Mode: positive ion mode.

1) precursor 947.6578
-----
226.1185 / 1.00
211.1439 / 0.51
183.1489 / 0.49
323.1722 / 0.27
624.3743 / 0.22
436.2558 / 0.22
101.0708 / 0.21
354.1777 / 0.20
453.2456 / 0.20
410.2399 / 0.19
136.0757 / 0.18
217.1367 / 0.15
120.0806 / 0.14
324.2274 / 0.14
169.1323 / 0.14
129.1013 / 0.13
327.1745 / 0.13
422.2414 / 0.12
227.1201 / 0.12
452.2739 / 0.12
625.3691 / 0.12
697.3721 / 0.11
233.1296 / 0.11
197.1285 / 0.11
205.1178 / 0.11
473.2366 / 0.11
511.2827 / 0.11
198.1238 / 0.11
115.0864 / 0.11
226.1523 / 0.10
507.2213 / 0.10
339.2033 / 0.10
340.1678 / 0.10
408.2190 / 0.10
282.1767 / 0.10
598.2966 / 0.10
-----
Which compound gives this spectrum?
Low-mass fragments fit 136.0757 C8H10NO+, 120.0806 C8H10N+, 115.0864 C5H11N2O+, 101.0708 C4H9N2O+. Commonly read as 136.0757 (tyrosine immonium), though other structures fit. Retention time: 303 s.

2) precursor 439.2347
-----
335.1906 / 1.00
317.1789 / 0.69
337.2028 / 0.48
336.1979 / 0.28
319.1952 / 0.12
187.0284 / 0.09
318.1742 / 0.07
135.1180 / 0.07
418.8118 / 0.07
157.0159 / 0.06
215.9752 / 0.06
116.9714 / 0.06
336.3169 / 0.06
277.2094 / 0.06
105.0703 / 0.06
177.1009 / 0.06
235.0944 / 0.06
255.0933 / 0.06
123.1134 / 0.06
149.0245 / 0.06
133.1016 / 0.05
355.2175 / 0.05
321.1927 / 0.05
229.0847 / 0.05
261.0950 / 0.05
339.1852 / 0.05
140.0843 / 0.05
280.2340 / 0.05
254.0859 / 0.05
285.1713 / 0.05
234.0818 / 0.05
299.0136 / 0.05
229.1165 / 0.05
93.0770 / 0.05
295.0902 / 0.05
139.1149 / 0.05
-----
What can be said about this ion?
Low-mass fragments fit 133.1016 C10H13+, 105.0703 C8H9+. Retention time: 461 s.

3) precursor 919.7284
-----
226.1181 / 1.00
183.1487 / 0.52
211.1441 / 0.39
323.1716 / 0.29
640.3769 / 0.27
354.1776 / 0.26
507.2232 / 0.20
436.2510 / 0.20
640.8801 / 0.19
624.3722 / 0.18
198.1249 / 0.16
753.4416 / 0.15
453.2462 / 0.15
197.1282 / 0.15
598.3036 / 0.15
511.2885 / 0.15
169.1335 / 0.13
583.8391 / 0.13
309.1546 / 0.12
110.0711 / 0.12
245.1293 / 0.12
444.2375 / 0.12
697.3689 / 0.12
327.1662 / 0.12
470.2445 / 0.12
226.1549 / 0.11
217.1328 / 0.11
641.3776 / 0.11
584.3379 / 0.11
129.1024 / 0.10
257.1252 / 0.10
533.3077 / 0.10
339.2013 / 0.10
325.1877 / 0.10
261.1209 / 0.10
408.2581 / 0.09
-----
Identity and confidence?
Low-mass fragments fit 129.1024 C6H13N2O+, 110.0711 C5H8N3+. Retention time: 303 s.

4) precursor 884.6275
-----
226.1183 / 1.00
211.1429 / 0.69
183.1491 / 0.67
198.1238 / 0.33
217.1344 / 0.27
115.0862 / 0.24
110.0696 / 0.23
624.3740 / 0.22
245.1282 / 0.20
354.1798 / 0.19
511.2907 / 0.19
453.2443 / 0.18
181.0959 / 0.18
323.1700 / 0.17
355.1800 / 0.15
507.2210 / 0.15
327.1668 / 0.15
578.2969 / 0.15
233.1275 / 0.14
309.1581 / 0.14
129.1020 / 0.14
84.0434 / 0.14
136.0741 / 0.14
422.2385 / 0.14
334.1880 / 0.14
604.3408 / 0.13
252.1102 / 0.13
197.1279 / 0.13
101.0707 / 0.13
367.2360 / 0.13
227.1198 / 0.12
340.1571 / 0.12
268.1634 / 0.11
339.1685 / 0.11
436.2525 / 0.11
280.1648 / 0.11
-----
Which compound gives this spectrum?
Low-mass fragments fit 115.0862 C5H11N2O+, 101.0707 C4H9N2O+. Retention time: 300 s.

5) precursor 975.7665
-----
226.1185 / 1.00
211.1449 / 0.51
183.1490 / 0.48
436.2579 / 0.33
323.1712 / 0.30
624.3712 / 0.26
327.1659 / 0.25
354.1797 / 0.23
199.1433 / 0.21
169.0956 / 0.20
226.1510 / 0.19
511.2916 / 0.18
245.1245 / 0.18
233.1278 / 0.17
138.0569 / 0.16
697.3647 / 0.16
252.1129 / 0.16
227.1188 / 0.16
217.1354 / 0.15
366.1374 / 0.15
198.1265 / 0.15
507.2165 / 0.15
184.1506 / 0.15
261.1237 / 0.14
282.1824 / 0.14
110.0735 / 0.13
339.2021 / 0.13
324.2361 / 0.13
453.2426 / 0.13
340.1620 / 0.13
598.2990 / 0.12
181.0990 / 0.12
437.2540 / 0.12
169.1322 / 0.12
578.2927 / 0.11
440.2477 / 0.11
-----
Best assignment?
No annotation. Retention time: 299 s.

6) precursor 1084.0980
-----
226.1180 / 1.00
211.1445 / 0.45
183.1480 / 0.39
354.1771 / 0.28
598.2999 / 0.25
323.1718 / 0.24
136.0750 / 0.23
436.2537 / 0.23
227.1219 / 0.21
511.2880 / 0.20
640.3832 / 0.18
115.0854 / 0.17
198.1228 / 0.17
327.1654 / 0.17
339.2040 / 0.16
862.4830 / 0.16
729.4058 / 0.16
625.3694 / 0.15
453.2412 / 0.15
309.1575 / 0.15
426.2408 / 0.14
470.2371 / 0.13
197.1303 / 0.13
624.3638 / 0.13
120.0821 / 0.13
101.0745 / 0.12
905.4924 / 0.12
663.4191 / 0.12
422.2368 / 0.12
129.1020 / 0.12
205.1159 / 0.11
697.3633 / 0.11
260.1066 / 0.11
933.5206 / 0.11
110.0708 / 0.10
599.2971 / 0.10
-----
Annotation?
Low-mass fragments fit 110.0708 C5H8N3+. Retention time: 305 s.

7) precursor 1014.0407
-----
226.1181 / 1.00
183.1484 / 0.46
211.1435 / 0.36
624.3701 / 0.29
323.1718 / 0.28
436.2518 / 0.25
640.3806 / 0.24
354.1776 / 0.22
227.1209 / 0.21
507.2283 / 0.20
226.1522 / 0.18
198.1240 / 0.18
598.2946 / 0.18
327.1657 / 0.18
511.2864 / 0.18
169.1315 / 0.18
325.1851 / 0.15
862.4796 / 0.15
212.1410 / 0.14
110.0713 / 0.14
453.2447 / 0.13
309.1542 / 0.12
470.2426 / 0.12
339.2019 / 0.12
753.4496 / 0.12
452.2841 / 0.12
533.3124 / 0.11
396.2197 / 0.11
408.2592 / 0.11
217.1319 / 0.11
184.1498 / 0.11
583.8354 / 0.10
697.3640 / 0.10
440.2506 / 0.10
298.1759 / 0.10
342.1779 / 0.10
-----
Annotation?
Low-mass fragments fit 110.0713 C5H8N3+. Retention time: 299 s.

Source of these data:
Species: Homo sapiens
Mass spectrometer: maXis
Method: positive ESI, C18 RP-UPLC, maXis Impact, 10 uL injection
Clinical group: healthy
Material: breast milk
Extract: methanol-water (4:1)
Accession: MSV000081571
